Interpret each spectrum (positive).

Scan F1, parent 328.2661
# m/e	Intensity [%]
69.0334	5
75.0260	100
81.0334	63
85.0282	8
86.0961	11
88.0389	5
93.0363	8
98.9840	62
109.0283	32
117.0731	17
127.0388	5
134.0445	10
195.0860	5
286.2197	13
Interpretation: Precursor loses C3H6 to 286.2197. By mass alone: 109.0283 C6H5O2+, 86.0961 C5H12N+, 85.0282 C4H5O2+, 81.0334 C5H5O+. No confident formula. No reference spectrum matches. tR 92 s.

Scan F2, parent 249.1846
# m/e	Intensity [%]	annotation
58.0654	29
118.0775	23	C9H10+•
160.1246	6
161.0959	100	C11H13O+ (loss of C5H12O)
162.0990	7
176.1196	7
204.0653	14
Interpretation: C16H25O2+; most likely C16H24O2 as [M+H]+. No structure assigned. Estimated probability 0.74. tR 111 s.

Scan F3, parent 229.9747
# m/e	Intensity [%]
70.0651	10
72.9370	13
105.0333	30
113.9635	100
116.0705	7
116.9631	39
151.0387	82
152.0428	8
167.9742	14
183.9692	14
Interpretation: Likely inorganic or metal-containing ion. Estimated probability 0.80. tR 109 s.

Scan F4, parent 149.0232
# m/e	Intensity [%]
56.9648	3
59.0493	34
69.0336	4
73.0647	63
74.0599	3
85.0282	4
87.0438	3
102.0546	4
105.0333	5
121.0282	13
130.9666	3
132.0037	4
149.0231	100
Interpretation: The ion is C8H5O3+. This scan alone may not settle the call. tR 99 s.

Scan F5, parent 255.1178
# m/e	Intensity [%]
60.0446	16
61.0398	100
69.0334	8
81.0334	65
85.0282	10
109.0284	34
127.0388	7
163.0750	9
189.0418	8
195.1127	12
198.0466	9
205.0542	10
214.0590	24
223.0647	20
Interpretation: By mass alone: 109.0284 C6H5O2+, 85.0282 C4H5O2+, 81.0334 C5H5O+, 69.0334 C4H5O+, 60.0446 C2H6NO+. Candidate ion formulas, none certain: C8H19N2O7+ 0.08. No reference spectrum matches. tR 91 s.

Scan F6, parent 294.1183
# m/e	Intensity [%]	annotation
81.0332	8	C5H5O+
86.0961	4	C5H12N+
111.0438	11	C6H7O2+
115.0386	24	C5H7O3+
129.0177	22	C5H5O4+
130.0495	8	C5H8NO3+
153.0181	9	C7H5O4+
157.0494	100	C7H9O4+
222.0760	9	C11H12NO4+ (loss of H8O4)
276.1078	7	C11H18NO7+ (loss of H2O)
Interpretation: Best ion formula, uncertain: C11H20NO8+. Estimated probability 0.81. tR 110 s.

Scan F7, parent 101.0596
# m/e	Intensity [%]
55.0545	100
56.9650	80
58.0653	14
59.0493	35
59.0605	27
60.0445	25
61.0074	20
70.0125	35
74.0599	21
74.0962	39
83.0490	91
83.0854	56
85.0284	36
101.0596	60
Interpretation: C5H9O2+; most likely C5H8O2 as [M+H]+. No structure assigned. tR 94 s.

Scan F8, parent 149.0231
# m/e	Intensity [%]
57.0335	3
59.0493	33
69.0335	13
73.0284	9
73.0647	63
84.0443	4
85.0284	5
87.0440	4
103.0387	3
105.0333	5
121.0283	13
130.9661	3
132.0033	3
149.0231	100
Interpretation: Best ion formula, uncertain: C8H5O3+. This scan alone may not settle the call. tR 88 s.

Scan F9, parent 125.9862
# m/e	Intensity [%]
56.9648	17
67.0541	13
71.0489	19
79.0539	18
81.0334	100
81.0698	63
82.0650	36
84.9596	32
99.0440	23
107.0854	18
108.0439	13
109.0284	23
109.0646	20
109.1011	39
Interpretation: No confident formula. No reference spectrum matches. tR 109 s.

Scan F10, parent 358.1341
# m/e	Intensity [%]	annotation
57.0337	15	C3H5O+
69.0334	25	C4H5O+
71.0491	73	C4H7O+
73.0465	17
81.0334	100	C5H5O+
83.0491	21	C5H7O+
85.0282	99	C4H5O2+
97.0283	50	C5H5O2+
109.0283	41	C6H5O2+
115.0389	24	C5H7O3+
127.0389	15	C6H7O3+
129.0542	27	C6H9O3+
141.0179	9	C6H5O4+
250.1896	13
Interpretation: C12H24NO11+; most likely C12H20O11 as [M+NH4]+. No structure assigned. Estimated probability 0.81. tR 94 s.

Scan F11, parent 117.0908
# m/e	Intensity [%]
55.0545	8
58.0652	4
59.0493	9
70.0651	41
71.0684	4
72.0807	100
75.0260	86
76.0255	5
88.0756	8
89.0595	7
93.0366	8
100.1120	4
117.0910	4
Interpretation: By mass alone: 89.0595 C4H9O2+, 88.0756 C4H10NO+, 72.0807 C4H10N+, 70.0651 C4H8N+, 59.0493 C3H7O+, 55.0545 C4H7+. Often a marker: 70.0651 (proline immonium); isomers are possible. No confident formula. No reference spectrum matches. tR 87 s.

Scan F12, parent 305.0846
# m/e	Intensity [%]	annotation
69.0699	40	C5H9+
75.0258	4
81.0334	16	C5H5O+
83.0490	8	C5H7O+
85.0284	4	C4H5O2+
109.0283	4	C6H5O2+
111.0439	4	C6H7O2+
111.1167	32
115.0366	19	C3H8NaO3+
123.0440	4	C7H7O2+
139.0389	8	C7H7O3+
286.2194	25
287.2213	3
305.0837	100	C10H18NaO9+ precursor
Interpretation: Best ion formula, uncertain: C10H18NaO9+. This ion alone may not settle the call. Estimated probability 0.59. tR 96 s.

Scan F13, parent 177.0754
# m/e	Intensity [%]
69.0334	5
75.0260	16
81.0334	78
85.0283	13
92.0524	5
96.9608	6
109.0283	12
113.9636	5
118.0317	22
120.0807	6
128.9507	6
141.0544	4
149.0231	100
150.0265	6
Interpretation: The ion is C7H13O5+. This ion alone may not settle the call. Much of the strong signal is not assigned to this ion. tR 89 s.

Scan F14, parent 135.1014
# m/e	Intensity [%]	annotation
73.0647	100	C4H9O+ (*CCOCC)
89.0596	18	C4H9O2+ (loss of C2H6O)
91.0540	4
118.0318	5
Interpretation: Likely 2-(2-Ethoxyethoxy)ethanol, CCOCCOCCO (C6H14O3, [M+H]+). Class: Organooxygen compounds. Estimated probability 0.80. tR 98 s.
Ranked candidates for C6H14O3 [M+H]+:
  2-(2-Ethoxyethoxy)ethanol, CCOCCOCCO (0.80)
  not listed (0.20)

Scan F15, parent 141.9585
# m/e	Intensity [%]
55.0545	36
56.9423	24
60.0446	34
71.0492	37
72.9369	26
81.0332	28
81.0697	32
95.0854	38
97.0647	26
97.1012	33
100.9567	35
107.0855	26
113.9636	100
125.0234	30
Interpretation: Probably not a sample metabolite as such: iron adduct ion, FeC3H4NO2+. Estimated probability 0.97. tR 111 s.

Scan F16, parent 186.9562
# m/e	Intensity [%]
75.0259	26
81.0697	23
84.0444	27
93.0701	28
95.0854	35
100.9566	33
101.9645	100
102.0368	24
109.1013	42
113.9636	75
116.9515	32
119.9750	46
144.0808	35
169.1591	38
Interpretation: Likely inorganic or metal-containing ion. Estimated probability 0.80. tR 107 s.

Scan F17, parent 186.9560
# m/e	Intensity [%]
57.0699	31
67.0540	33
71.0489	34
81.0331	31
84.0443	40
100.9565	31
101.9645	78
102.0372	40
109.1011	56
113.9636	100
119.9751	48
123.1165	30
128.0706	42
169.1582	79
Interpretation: Likely inorganic or metal-containing ion. This scan alone may not settle the call. Estimated probability 0.78. tR 96 s.

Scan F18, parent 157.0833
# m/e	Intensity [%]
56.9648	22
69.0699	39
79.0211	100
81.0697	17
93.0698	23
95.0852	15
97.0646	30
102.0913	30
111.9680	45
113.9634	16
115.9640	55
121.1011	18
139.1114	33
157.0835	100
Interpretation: Best ion formula, uncertain: C6H14NaO3+. This scan alone may not settle the call. Much of the strong signal is not assigned to this ion. tR 96 s.

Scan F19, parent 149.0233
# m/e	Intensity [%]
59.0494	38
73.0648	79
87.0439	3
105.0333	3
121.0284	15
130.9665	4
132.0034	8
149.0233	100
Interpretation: The ion is C8H5O3+. This scan alone may not settle the call. tR 110 s.

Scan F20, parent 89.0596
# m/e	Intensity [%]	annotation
56.9648	5
61.0286	100	C2H5O2+ (loss of C2H4)
70.0650	7
72.0443	37
Interpretation: C4H9O2+; most likely C4H8O2 as [M+H]+. No structure assigned. Estimated probability 0.83. tR 111 s.
Ranked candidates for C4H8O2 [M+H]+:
  Ethyl acetate, CCOC(C)=O (0.27)
  not listed (0.73)

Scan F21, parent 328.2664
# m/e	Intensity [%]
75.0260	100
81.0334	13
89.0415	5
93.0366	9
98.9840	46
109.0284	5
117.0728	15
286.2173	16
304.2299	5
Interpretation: By mass alone: 109.0284 C6H5O2+, 81.0334 C5H5O+. No confident formula. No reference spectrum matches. tR 103 s.

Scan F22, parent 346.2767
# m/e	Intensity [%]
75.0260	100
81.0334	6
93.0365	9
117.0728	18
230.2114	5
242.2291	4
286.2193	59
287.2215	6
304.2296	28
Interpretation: Precursor loses C3H6 to 304.2296. Candidate ion formulas, none certain: C19H40NO2S+ 0.90. Top candidate: [M+H]+ of C19H39NO2S. If C19H40NO2S+: main product ions: 304.2296 C16H34NO2S+, 286.2193 C16H32NOS+, 230.2114 C13H28NO2+, 117.0728 C6H13S+, 93.0365 C3H9OS+, 81.0334 C5H5O+, 75.0260 C3H7S+. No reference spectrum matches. tR 89 s.

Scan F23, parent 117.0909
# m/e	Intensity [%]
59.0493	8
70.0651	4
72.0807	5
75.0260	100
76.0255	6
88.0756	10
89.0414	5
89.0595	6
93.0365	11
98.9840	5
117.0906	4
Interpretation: Best ion formula, uncertain: C6H13O2+. This scan alone may not settle the call. Much of the strong signal is not assigned to this ion. tR 109 s.

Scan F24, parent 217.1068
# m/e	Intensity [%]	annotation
69.0698	24	C5H9+
72.0807	9
83.0491	21	C5H7O+
89.0594	7	C4H9O2+
101.0599	10	C5H9O2+
111.0439	49	C6H7O2+
111.1166	16	C8H15+
129.0696	29
155.0700	100	C8H11O3+ (loss of C2H6O2)
156.0737	7
173.0806	84	C8H13O4+ (loss of C2H4O)
174.0842	7
199.0963	6	C10H15O4+ (loss of H2O)
217.1064	53	C10H17O5+ precursor
Interpretation: C10H17O5+; most likely C10H16O5 as [M+H]+. No structure assigned. Estimated probability 0.72. tR 97 s.
Ranked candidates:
  Lactone G (AA-DEG), O=C1CCCCC(=O)OCCOCCO1 as [M+H]+ (0.30)
  bis(2-hydroxyethyl) hexanedioate, O=C(CCCCC(=O)OCCO)OCCO as [M+H-H2O]+ (0.10)
  6-[2-(2-hydroxyethoxy)ethoxy]-6-oxohexanoic acid, O=C(O)CCCCC(=O)OCCOCCO as [M+H-H2O]+ (0.09)
  not listed (0.51)

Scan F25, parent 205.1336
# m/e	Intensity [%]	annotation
58.0653	100	C3H8N+
160.0755	96	C10H10NO+ (loss of C2H7N)
161.0788	8
205.1334	22	C12H17N2O+ precursor
Interpretation: [M+H]+ of C12H16N2O; a weak lead is Bufotenine, CN(C)CCc1c[nH]c2ccc(O)cc12 or something close to it. Class: Indoles and derivatives. Estimated probability 0.66. tR 107 s.
Ranked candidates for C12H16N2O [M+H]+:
  Bufotenine, CN(C)CCc1c[nH]c2ccc(O)cc12 (0.18)
  2-[2-(dimethylamino)ethyl]-1H-indol-4-ol, CN(C)CCc1cc2c(O)cccc2[nH]1 (0.04)
  Psilocin, CN(C)CCc1c[nH]c2cccc(O)c12 (0.04)
  not listed (0.74)

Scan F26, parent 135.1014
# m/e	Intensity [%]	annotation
73.0647	100	C4H9O+ (*CCOCC)
74.0680	4
89.0595	22	C4H9O2+ (loss of C2H6O)
118.0316	6
Interpretation: Likely 2-(2-Ethoxyethoxy)ethanol, CCOCCOCCO (C6H14O3, [M+H]+). Class: Organooxygen compounds. Estimated probability 0.80. tR 87 s.
Ranked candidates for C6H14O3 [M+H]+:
  2-(2-Ethoxyethoxy)ethanol, CCOCCOCCO (0.80)
  not listed (0.20)

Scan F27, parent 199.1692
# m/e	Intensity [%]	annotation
55.0542	10	C4H7+
69.0699	100	C5H9+
74.0962	16
83.0852	14	C6H11+
85.0281	25	C4H5O2+
96.9609	37
111.1167	46	C8H15+ (loss of C4H8O2)
117.0200	16
121.1008	12	C9H13+ (loss of C3H10O2)
126.0255	27
127.0388	10
128.9506	36
135.0307	26
158.9613	16
Interpretation: C12H23O2+; most likely C12H22O2 as [M+H]+. No structure assigned. Estimated probability 0.76. tR 95 s.

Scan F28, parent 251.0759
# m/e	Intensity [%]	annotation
57.0338	57	C3H5O+
75.0440	46	C3H7O2+
81.0334	17	C5H5O+
85.0285	15	C4H5O2+
93.0546	28	C3H9O3+
103.0388	9	C4H7O3+
120.0569	40	C8H8O+•
121.0284	82	C7H5O2+
139.0389	100	C7H7O3+
149.0234	35	C8H5O3+
152.0469	5
162.1001	14
163.0756	5
174.9688	9
Interpretation: Best ion formula, uncertain: C9H15O8+. Estimated probability 0.61. tR 94 s.

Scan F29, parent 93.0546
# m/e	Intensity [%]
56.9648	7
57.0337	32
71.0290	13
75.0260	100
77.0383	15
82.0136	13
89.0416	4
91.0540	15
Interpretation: The ion is C3H9O3+. This scan alone may not settle the call. Much of the strong signal is not assigned to this ion. tR 96 s.

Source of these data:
Organisms in the study include: Aspergillaceae sp., Meruliaceae sp.
MS platform: Q Exactive Plus
Preparation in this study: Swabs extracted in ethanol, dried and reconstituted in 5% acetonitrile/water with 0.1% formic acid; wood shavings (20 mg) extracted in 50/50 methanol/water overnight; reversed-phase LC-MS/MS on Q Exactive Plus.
Extract: 50/50 methanol/water
Material: unwetted wood shavings
Data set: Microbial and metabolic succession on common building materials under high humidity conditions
Keywords: metabolomics, built environment, wood
Accession: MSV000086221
